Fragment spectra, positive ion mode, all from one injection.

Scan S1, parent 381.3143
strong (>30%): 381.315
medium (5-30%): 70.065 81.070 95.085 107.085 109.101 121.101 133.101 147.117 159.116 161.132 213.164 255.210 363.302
Low-mass fragments fit 161.132 C12H17+, 159.116 C12H15+, 147.117 C11H15+, 133.101 C10H13+, 121.101 C9H13+, 109.101 C8H13+, 107.085 C8H11+, 95.085 C7H11+, 81.070 C6H9+, 70.065 C4H8N+. tR 273 s.

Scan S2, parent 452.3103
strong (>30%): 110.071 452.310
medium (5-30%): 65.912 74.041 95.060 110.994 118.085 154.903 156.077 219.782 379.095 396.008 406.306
C24H42N3O5+; most likely C24H41N3O5 as [M+H]+. No structure assigned. This scan alone may not settle the call. tR 242 s.
Fragment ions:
- 452.310: C24H42N3O5+ (precursor)
- 406.306: C23H40N3O3+ (loss of CH2O2)
- 156.077: C6H10N3O2+
- 110.071: C5H8N3+
- 95.060: C5H7N2+

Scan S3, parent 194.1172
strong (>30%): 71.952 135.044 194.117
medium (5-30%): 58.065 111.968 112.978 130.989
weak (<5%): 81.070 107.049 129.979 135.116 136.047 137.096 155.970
C11H16NO2+; most likely C11H16NO2 as [M]+. No structure assigned. tR 237 s.
Ranked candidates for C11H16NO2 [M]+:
- (4-carboxyphenyl)methyl-trimethylazanium, C[N+](C)(C)Cc1ccc(C(=O)O)cc1, p=0.48
- (3-carboxyphenyl)methyl-trimethylazanium, C[N+](C)(C)Cc1cccc(C(=O)O)c1, p=0.03
- something else, p=0.49
Fragment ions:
- 194.117: C11H16NO2+ (precursor)
- 137.096: C9H13O+ (loss of C2H3NO)
- 135.044: C8H7O2+ (loss of C3H9N)
- 107.049: C7H7O+ (loss of C4H9NO)
- 58.065: C3H8N+

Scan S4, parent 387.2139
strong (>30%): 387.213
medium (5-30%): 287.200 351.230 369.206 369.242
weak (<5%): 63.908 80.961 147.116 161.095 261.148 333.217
C21H32NaO5+; most likely C21H32O5 as [M+Na]+. No structure assigned. tR 267 s.

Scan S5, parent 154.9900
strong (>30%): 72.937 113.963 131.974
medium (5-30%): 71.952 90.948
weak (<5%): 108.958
Reads as inorganic or metal-containing ion. tR 230 s.

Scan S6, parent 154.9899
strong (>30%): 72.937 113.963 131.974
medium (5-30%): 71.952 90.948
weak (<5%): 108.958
Reads as inorganic or metal-containing ion. tR 253 s.

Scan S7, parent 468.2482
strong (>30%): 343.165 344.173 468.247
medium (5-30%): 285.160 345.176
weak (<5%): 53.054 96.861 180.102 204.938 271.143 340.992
Tentative formulas, best first: C26H34N3O5+, score 0.56. Top candidate: [M+H]+ of C26H33N3O5. Assuming C26H34N3O5+: peaks explained: 343.165 C19H23N2O4+, 285.160 C17H21N2O2+. tR 231 s.

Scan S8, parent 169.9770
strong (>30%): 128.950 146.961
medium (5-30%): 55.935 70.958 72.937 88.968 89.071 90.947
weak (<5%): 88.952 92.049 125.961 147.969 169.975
Reads as inorganic or metal-containing ion. tR 279 s.

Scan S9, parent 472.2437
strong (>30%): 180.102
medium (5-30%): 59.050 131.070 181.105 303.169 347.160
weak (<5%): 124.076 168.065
Low-mass fragments fit 131.070 C6H11O3+, 59.050 C3H7O+. Tentative formulas, best first: C25H34N3O6+, score 0.41. tR 225 s.

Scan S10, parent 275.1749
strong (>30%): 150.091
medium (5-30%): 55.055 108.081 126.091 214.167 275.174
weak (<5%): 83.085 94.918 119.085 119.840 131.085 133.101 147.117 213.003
C16H23N2O2+; most likely C16H22N2O2 as [M+H]+. No structure assigned. tR 221 s.
Fragment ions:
- 275.174: C16H23N2O2+ (precursor)
- 150.091: C9H12NO+
- 147.117: C11H15+
- 133.101: C10H13+
- 131.085: C10H11+
- 126.091: C7H12NO+
- 119.085: C9H11+
- 108.081: C7H10N+
- 83.085: C6H11+
- 55.055: C4H7+

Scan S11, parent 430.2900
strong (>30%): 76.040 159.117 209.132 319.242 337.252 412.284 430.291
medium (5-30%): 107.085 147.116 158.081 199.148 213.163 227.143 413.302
Low-mass fragments fit 159.117 C12H15+, 158.081 C7H12NO3+, 147.116 C11H15+, 107.085 C8H11+, 76.040 C2H6NO2+. tR 269 s.

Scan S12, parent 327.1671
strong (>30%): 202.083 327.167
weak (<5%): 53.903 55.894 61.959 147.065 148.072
Tentative composition C17H24N2NaO3+. tR 236 s.
Fragment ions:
- 327.167: C17H24N2NaO3+ (precursor)
- 202.083: C10H13NNaO2+
- 148.072: C7H11NNaO+

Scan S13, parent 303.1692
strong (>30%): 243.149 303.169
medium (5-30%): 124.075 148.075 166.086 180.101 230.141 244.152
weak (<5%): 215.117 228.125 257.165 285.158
Tentatively CCC1=C(C)C(=O)NC1=Cc1[nH]c(C)c(CCC(=O)O)c1C or a related isomer (C17H22N2O3, [M+H]+). Class: Tetrapyrroles and derivatives. tR 273 s.
Ranked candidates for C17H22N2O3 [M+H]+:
- CCC1=C(C)C(=O)NC1=Cc1[nH]c(C)c(CCC(=O)O)c1C, p=0.29
- CCC1=C(CC)C(=Cc2[nH]cc(CCC(=O)O)c2C)NC1=O, p=0.05
- CCC1=C(C)C(=O)NC1=Cc1cc(C)c(CCCC(=O)O)[nH]1, p=0.04
- something else, p=0.62
Fragment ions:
- 303.169: C17H23N2O3+ (precursor)
- 243.149: C15H19N2O+ (loss of C2H4O2)
- 180.101: C10H14NO2+
- 166.086: C9H12NO2+
- 148.075: C9H10NO+
- 124.075: C7H10NO+

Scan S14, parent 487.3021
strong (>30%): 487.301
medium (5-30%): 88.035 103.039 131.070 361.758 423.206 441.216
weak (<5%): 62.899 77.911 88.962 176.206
Tentative composition C27H44NaO6+. This scan alone may not settle the call. tR 246 s.

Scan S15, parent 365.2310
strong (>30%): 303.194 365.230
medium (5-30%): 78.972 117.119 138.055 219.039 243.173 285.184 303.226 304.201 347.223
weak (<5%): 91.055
Tentative composition C21H33O5+. This scan alone may not settle the call. tR 270 s.
Ranked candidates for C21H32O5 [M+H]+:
- CC(O)C1CCC2(O)C3=CC(=O)C4CC(O)C(O)CC4(C)C3CCC12C, p=0.27
- CC1(CCC2(C)C3=CCCC(C)(C=O)C3CCC23OCCO3)OCCO1, p=0.06
- CC1(C2CCC3(C)C(CCC34OCCO4)C2CO)CC2CCC1C(=O)O2, p=0.03
- something else, p=0.64
Fragment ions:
- 365.230: C21H33O5+ (precursor)
- 303.194: C19H27O3+ (loss of C2H6O2)
- 285.184: C19H25O2+ (loss of C2H8O3)
- 243.173: C17H23O+
- 91.055: C7H7+

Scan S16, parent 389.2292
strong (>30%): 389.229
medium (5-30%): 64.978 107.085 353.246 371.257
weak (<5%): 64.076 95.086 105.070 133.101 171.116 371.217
C21H34NaO5+; most likely C21H34O5 as [M+Na]+. No structure assigned. tR 239 s.

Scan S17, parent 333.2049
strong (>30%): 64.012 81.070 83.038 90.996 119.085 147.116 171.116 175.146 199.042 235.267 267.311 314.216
Tentative composition C20H29O4+. tR 248 s.

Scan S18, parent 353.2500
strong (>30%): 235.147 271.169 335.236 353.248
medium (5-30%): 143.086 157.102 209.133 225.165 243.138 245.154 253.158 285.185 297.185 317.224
Unassigned. tR 277 s.

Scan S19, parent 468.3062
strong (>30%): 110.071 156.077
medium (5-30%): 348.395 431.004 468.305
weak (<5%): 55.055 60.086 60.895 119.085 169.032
Tentative composition C24H42N3O6+. tR 227 s.
Ranked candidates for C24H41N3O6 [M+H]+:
- CCCCCCCCC1OOC(CCCCCCCC(=O)NC(Cc2cnc[nH]2)C(=O)O)O1 (in silico), p=0.12
- something else, p=0.88
Fragment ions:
- 468.305: C24H42N3O6+ (precursor)
- 156.077: C6H10N3O2+
- 119.085: C9H11+
- 110.071: C5H8N3+

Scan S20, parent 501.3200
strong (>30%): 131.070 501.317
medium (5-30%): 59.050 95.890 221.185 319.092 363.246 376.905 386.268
Tentative composition C30H45O6+. tR 260 s.
Ranked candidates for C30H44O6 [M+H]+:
- Ganolucidic acid A, CC(CC(=O)CC(C)C1CC(O)C2(C)C3=C(C(=O)CC12C)C1(C)CCC(=O)C(C)(C)C1CC3)C(=O)O, p=0.11
- something else, p=0.89
Fragment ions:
- 501.317: C30H45O6+ (precursor)
- 131.070: C6H11O3+
- 59.050: C3H7O+

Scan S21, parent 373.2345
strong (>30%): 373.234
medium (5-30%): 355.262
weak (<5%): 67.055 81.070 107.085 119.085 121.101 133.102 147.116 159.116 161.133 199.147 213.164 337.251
Tentative composition C21H34NaO4+. tR 247 s.

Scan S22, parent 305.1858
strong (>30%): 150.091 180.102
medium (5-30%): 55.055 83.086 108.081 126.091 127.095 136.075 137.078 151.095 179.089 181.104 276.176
Tentative composition C17H25N2O3+. This scan alone may not settle the call. tR 219 s.
Fragment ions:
- 180.102: C10H14NO2+
- 150.091: C9H12NO+
- 136.075: C8H10NO+
- 126.091: C7H12NO+
- 108.081: C7H10N+
- 83.086: C6H11+
- 55.055: C4H7+

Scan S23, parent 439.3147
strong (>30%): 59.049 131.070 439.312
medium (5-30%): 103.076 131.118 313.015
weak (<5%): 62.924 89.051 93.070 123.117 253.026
Low-mass fragments fit 131.118 C6H15N2O+, 131.070 C6H11O3+, 103.076 C5H11O2+, 59.049 C3H7O+. Tentative formulas, best first: C24H43N2O5+, score 0.36. tR 259 s.

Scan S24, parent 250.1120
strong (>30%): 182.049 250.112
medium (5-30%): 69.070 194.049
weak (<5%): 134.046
Likely N-(3-methylbut-2-enyl)-2-methylsulfanyl-7H-purin-6-amine, CSc1nc(NCC=C(C)C)c2[nH]cnc2n1 (C11H15N5S, [M+H]+). Class: Imidazopyrimidines. tR 253 s.
Ranked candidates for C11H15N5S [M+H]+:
- N-(3-methylbut-2-enyl)-2-methylsulfanyl-7H-purin-6-amine, CSc1nc(NCC=C(C)C)c2[nH]cnc2n1, p=0.73
- something else, p=0.27
Fragment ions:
- 250.112: C11H16N5S+ (precursor)
- 194.049: C7H8N5S+ (piece *CNc1nc(SC)nc2nc[nH]c12)
- 182.049: C6H8N5S+ (piece *Nc1nc(SC)nc2nc[nH]c12)
- 69.070: C5H9+ (piece *CC=C(C)C)

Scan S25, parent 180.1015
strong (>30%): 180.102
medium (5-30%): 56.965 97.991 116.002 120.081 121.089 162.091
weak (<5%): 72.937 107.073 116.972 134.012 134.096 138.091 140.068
Ion formula C10H14NO2+; adduct and structure open. tR 235 s.

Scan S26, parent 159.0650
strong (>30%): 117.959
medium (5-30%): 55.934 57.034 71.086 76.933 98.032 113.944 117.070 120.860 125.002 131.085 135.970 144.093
Tentative composition C7H11O4+. This scan alone may not settle the call. tR 237 s.

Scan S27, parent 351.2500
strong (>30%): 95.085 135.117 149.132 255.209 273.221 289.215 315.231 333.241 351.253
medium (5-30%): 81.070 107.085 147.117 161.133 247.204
Low-mass fragments fit 149.132 C11H17+, 147.117 C11H15+, 135.117 C10H15+, 107.085 C8H11+, 95.085 C7H11+, 81.070 C6H9+. tR 256 s.

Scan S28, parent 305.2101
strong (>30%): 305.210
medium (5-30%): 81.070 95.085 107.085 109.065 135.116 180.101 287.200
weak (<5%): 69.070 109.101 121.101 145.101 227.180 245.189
C19H29O3+; most likely C19H28O3 as [M+H]+. No structure assigned. tR 235 s.
Ranked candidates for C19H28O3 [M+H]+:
- CC12CCC(=O)C=C1CCC1C2CCC2(C)C1CCC2(O)O, p=0.07
- CC1=CC(=O)CC2C1(C)CCC1CC(CC(=O)O)CCC12C, p=0.05
- CC12CCC3C(CCC4=CC(=O)CCC43C)C1C(O)(O)CC2, p=0.03
- something else, p=0.85
Fragment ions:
- 305.210: C19H29O3+ (precursor)
- 287.200: C19H27O2+ (loss of H2O)
- 245.189: C17H25O+ (loss of C2H4O2)
- 227.180: C17H23+ (loss of C2H6O3)
- 145.101: C11H13+
- 135.116: C10H15+
- 121.101: C9H13+
- 109.101: C8H13+
- 109.065: C7H9O+
- 107.085: C8H11+
- 95.085: C7H11+
- 81.070: C6H9+
- 69.070: C5H9+

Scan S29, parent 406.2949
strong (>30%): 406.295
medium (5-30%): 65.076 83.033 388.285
Tentative composition C24H40NO4+. tR 225 s.

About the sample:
Species: Rattus
Acquired on: Q Exactive
Preparation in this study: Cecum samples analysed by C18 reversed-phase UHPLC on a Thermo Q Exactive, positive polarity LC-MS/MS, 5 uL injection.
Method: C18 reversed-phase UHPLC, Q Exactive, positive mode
Material: cecum
Dataset: SEED - Rat Cecum
MassIVE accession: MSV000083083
